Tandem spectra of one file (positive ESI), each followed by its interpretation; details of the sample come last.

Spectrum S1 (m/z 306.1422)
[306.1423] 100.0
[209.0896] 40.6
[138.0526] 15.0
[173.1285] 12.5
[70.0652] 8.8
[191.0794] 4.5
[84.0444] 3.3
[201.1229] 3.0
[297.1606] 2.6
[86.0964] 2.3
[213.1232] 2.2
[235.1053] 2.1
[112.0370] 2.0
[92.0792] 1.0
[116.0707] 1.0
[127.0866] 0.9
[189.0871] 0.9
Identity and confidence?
Tentatively Ala-Pro-Pro, CC(N)C(=O)N1CCCC1C(=O)N1CCCC1C(=O)O or a related isomer (C13H21N3O4, [M+Na]+). Retention time: 6.9 min.
Possible structures for C13H21N3O4 [M+Na]+ (probability): Ala-Pro-Pro, CC(N)C(=O)N1CCCC1C(=O)N1CCCC1C(=O)O (56%); Pro-Ala-Pro, CC(NC(=O)C1CCCN1)C(=O)N1CCCC1C(=O)O (4%); other (40%)
Assigned peaks: m/z 306.1423 precursor; m/z 235.1053 C10H16N2NaO3+ loss of C3H5NO; m/z 213.1232 C10H17N2O3+ loss of C3H4NNaO; m/z 209.0896 C8H14N2NaO3+ loss of C5H7NO; m/z 201.1229 C9H17N2O3+; m/z 191.0794 C8H12N2NaO2+; m/z 173.1285 C8H17N2O2+; m/z 138.0526 C5H9NNaO2+; m/z 112.0370 C3H7NNaO2+; m/z 86.0964 C5H12N+; m/z 84.0444 C4H6NO+; m/z 70.0652 C4H8N+

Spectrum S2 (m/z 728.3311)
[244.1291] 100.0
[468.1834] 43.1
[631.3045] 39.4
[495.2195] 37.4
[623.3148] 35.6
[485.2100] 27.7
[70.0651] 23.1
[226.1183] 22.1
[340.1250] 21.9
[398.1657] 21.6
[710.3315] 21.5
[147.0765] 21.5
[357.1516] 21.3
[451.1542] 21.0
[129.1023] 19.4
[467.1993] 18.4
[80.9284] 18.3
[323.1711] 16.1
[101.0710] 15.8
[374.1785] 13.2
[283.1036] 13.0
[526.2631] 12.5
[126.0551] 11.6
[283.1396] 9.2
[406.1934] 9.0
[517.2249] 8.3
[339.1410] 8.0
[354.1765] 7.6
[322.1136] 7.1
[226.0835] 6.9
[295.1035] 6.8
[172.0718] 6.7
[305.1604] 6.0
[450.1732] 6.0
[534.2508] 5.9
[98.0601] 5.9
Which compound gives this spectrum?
Fragments with one fitting formula: 172.0718 C6H10N3O3+, 147.0765 C5H11N2O3+, 129.1023 C6H13N2O+, 126.0551 C6H8NO2+, 101.0710 C4H9N2O+, 98.0601 C5H8NO+, 70.0651 C4H8N+. Possible markers: 70.0651 (proline immonium). Retention time: 6.8 min.

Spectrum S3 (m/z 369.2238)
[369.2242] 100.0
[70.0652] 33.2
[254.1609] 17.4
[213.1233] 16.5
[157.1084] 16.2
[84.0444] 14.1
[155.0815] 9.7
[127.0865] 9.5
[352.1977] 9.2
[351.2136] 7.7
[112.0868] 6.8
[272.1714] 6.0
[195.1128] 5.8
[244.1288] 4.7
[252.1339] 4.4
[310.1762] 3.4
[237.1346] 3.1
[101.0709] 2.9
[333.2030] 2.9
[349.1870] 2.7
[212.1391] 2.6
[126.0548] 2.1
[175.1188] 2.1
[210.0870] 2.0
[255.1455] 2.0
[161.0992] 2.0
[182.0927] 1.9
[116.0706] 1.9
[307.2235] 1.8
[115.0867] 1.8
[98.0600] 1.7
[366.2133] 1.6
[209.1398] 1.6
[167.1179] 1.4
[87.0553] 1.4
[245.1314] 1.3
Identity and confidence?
Tentatively H-arg-pro-pro-oh sulfate salt, NC(N)=NCCCC(N)C(=O)N1CCCC1C(=O)N1CCCC1C(=O)O or a related isomer (C16H28N6O4, [M+H]+). Class: Polypeptides. Retention time: 6.8 min.
Possible structures for C16H28N6O4 [M+H]+ (probability): H-arg-pro-pro-oh sulfate salt, NC(N)=NCCCC(N)C(=O)N1CCCC1C(=O)N1CCCC1C(=O)O (42%); other (58%)
Assigned peaks: m/z 369.2242 precursor; m/z 352.1977 C16H26N5O4+ loss of NH3; m/z 351.2136 C16H27N6O3+ loss of H2O; m/z 333.2030 C16H25N6O2+ loss of 2 H2O; m/z 310.1762 C15H24N3O4+ loss of CH5N3; m/z 307.2235 C15H27N6O+ loss of CH2O3; m/z 272.1714 C11H22N5O3+ loss of C5H7NO; m/z 255.1455 C11H19N4O3+; m/z 254.1609 C11H20N5O2+; m/z 252.1339 C12H18N3O3+; m/z 244.1288 C10H18N3O4+; m/z 237.1346 C11H17N4O2+; m/z 213.1233 C10H17N2O3+; m/z 212.1391 C10H18N3O2+; m/z 210.0870 C9H12N3O3+; m/z 209.1398 C10H17N4O+; m/z 195.1128 C10H15N2O2+; m/z 182.0927 C8H12N3O2+; m/z 175.1188 C6H15N4O2+; m/z 167.1179 C9H15N2O+; m/z 157.1084 C6H13N4O+; m/z 155.0815 C7H11N2O2+; m/z 127.0865 C6H11N2O+; m/z 126.0548 C6H8NO2+; m/z 116.0706 C5H10NO2+; m/z 115.0867 C5H11N2O+; m/z 112.0868 C5H10N3+; m/z 101.0709 C4H9N2O+; m/z 98.0600 C5H8NO+; m/z 87.0553 C3H7N2O+; m/z 84.0444 C4H6NO+; m/z 70.0652 C4H8N+

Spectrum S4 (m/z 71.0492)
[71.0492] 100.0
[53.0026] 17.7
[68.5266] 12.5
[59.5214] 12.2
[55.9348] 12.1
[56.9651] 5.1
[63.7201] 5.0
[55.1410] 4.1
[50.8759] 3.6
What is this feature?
Best ion formula, uncertain: C4H7O+. This scan alone may not settle the call. Retention time: 6.7 min.

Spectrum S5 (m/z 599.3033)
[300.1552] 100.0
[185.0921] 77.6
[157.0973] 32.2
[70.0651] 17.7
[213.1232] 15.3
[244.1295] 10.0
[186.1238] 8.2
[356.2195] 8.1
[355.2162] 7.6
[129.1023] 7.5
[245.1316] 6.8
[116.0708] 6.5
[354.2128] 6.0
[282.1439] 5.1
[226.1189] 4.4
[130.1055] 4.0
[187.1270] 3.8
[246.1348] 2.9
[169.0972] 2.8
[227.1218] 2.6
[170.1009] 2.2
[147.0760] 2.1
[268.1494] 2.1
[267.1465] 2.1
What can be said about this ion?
Best ion formula, uncertain: C26H43N6O10+. Retention time: 6.8 min.
Assigned peaks: m/z 300.1552 C13H22N3O5+; m/z 282.1439 C13H20N3O4+; m/z 245.1316 C19H17+; m/z 244.1295 C10H18N3O4+; m/z 226.1189 C10H16N3O3+; m/z 213.1232 C10H17N2O3+; m/z 186.1238 C8H16N3O2+; m/z 185.0921 C8H13N2O3+; m/z 157.0973 C7H13N2O2+; m/z 129.1023 C6H13N2O+; m/z 116.0708 C5H10NO2+; m/z 70.0651 C4H8N+

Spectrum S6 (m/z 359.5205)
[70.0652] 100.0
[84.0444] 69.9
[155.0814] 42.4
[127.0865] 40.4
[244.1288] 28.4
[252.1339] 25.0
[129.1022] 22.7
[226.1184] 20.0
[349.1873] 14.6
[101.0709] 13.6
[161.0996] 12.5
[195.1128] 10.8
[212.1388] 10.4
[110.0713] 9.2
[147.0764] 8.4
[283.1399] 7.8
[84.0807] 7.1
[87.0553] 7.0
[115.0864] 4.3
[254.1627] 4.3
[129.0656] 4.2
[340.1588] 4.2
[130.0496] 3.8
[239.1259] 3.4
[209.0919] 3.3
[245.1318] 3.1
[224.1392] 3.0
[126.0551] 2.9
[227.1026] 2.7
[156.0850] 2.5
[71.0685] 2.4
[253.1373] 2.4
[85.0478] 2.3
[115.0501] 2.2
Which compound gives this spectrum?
Fragments with one fitting formula: 155.0814 C7H11N2O2+, 147.0764 C5H11N2O3+, 129.1022 C6H13N2O+, 127.0865 C6H11N2O+, 110.0713 C5H8N3+, 101.0709 C4H9N2O+, 87.0553 C3H7N2O+, 84.0807 C5H10N+, 84.0444 C4H6NO+, 70.0652 C4H8N+. Possible markers: 84.0444 (glutamate or glutamine fragment), 70.0652 (proline immonium). Retention time: 6.9 min.

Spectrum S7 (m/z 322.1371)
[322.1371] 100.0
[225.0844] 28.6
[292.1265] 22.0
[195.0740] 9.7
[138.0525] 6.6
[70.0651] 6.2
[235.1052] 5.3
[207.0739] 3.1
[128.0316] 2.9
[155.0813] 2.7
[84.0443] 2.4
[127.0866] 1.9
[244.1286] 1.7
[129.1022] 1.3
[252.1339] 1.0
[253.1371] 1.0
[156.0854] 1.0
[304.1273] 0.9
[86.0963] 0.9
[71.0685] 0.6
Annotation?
[M+Na]+ of C13H21N3O5; probably Ser-Pro-Pro, NC(CO)C(=O)N1CCCC1C(=O)N1CCCC1C(=O)O or a near isomer. Retention time: 6.8 min.
Possible structures for C13H21N3O5 [M+Na]+ (probability): Ser-Pro-Pro, NC(CO)C(=O)N1CCCC1C(=O)N1CCCC1C(=O)O (71%); other (29%)
Assigned peaks: m/z 322.1371 precursor; m/z 292.1265 C12H19N3NaO4+ loss of CH2O; m/z 244.1286 C10H18N3O4+ loss of C3H3NaO; m/z 235.1052 C10H16N2NaO3+ loss of C3H5NO2; m/z 225.0844 C8H14N2NaO4+ loss of C5H7NO; m/z 207.0739 C8H12N2NaO3+; m/z 195.0740 C7H12N2NaO3+; m/z 155.0813 C7H11N2O2+; m/z 138.0525 C5H9NNaO2+; m/z 129.1022 C6H13N2O+; m/z 128.0316 C3H7NNaO3+; m/z 127.0866 C6H11N2O+; m/z 84.0443 C4H6NO+; m/z 70.0651 C4H8N+

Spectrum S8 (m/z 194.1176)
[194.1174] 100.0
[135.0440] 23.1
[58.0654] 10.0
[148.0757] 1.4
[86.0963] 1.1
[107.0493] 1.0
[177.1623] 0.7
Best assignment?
Tentatively (4-carboxyphenyl)methyl-trimethylazanium, C[N+](C)(C)Cc1ccc(C(=O)O)cc1 (C11H16NO2, [M]+). Retention time: 6.8 min.
Possible structures for C11H16NO2 [M]+ (probability): (4-carboxyphenyl)methyl-trimethylazanium, C[N+](C)(C)Cc1ccc(C(=O)O)cc1 (58%); (3-carboxyphenyl)methyl-trimethylazanium, C[N+](C)(C)Cc1cccc(C(=O)O)c1 (6%); other (36%)
Assigned peaks: m/z 194.1174 precursor; m/z 148.0757 C9H10NO+ loss of C2H6O; m/z 135.0440 C8H7O2+ loss of C3H9N; m/z 107.0493 C7H7O+ loss of C4H9NO; m/z 86.0963 C5H12N+; m/z 58.0654 C3H8N+

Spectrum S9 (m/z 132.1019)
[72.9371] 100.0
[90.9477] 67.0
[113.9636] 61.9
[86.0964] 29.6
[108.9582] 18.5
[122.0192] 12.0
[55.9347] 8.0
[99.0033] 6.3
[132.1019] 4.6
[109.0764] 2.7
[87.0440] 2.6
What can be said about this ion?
The ion is C6H14NO2+. Some main peaks are unassigned, so the spectrum may be mixed. Retention time: 6.7 min.

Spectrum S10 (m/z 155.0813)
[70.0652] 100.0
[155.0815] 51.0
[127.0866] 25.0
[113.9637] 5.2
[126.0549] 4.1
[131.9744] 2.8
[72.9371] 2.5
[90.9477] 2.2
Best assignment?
Tentatively Cyclo-prolylglycine, O=C1NCC(=O)N2CCCC12 or a related isomer (C7H10N2O2, [M+H]+). Class: Carboxylic acids and derivatives. Retention time: 6.9 min.
Possible structures (probability): Cyclo-prolylglycine, O=C1NCC(=O)N2CCCC12 as [M+H]+ (54%); Glycyl-L-proline, NCC(=O)N1CCCC1C(=O)O as [M+H-H2O]+ (4%); other (42%)
Assigned peaks: m/z 155.0815 precursor; m/z 127.0866 C6H11N2O+ loss of CO; m/z 126.0549 C6H8NO2+ loss of CH3N; m/z 70.0652 C4H8N+ loss of C3H3NO2

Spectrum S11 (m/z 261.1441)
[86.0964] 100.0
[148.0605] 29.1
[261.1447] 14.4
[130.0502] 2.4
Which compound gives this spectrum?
Tentatively 2-[[(2S)-2-aminohexanoyl]amino]pentanedioic acid, CCCCC(N)C(=O)NC(CCC(=O)O)C(=O)O or a related isomer (C11H20N2O5, [M+H]+). Class: Carboxylic acids and derivatives. Retention time: 6.9 min.
Assigned peaks: m/z 261.1447 precursor; m/z 148.0605 C5H10NO4+; m/z 86.0964 C5H12N+

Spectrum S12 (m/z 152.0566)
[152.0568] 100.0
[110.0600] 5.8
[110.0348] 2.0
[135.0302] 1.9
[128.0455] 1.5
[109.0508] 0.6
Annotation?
The ion is C5H6N5O+. Retention time: 6.8 min.

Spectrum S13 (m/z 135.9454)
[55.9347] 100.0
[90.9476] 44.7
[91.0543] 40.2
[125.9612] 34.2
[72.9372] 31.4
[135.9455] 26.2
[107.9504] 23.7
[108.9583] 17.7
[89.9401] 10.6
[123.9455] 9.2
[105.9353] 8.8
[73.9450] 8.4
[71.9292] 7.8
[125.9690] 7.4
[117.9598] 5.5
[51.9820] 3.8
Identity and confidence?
Reads as inorganic or metal-containing ion. Retention time: 6.7 min.

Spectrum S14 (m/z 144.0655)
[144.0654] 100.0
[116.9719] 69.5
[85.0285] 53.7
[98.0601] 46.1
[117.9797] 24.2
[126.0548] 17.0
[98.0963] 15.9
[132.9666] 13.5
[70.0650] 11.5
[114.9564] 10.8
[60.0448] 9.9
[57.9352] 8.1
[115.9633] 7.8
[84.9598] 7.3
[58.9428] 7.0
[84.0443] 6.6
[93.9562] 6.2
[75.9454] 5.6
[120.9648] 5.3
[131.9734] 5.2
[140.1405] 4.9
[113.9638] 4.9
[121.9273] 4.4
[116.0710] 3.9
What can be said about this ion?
The ion is C6H10NO3+. Retention time: 6.7 min.

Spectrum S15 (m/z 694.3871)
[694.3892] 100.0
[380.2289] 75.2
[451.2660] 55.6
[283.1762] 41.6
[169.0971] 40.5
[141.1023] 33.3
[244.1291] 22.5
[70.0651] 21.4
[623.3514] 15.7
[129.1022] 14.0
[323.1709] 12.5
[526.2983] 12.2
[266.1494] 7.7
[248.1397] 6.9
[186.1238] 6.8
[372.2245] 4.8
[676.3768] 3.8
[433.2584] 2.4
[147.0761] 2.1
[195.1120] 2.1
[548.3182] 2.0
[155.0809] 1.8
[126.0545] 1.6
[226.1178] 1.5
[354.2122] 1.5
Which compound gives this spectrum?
Tentative formulas, best first: C31H52N9O9+ (score 0.36, explains 100%). Fragments with one fitting formula: 169.0971 C8H13N2O2+, 141.1023 C7H13N2O+, 129.1022 C6H13N2O+, 70.0651 C4H8N+. Possible markers: 70.0651 (proline immonium). Retention time: 6.8 min.

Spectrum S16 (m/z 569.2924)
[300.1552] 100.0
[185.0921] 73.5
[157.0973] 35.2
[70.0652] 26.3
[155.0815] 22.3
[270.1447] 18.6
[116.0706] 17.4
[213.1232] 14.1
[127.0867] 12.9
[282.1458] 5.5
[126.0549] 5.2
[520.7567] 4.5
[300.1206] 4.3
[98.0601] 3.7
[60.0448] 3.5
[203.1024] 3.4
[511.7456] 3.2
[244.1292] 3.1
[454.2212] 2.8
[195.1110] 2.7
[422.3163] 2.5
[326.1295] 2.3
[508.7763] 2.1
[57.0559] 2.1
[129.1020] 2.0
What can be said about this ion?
Fragments with one fitting formula: 157.0973 C7H13N2O2+, 155.0815 C7H11N2O2+, 127.0867 C6H11N2O+, 126.0549 C6H8NO2+, 116.0706 C5H10NO2+, 70.0652 C4H8N+. Possible markers: 70.0652 (proline immonium). Retention time: 6.9 min.

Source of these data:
Source: Homo sapiens
Preparation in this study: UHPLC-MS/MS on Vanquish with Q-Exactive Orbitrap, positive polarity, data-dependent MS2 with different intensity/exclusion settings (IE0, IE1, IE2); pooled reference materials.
Material: saliva
Method: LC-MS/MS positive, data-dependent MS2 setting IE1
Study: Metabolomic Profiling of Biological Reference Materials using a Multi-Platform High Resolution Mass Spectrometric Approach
